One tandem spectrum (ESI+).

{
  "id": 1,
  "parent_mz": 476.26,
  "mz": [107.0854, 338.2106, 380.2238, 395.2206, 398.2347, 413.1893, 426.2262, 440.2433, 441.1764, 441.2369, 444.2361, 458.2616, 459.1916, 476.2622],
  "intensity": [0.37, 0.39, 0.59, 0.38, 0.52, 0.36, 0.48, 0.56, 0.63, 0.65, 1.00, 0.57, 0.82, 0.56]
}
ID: By mass alone: 107.0854 C8H11+. Formula: undetermined. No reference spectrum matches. Retention 456 s.

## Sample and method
Source given for the study: environmental samples
Acquired on: Q Exactive
Extract: solid phase extraction (PPL), methanol
Method: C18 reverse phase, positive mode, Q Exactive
Material: soil dissolved organic matter
Setting: Amazon rain-forest soil
Dataset: Soil DOM
MassIVE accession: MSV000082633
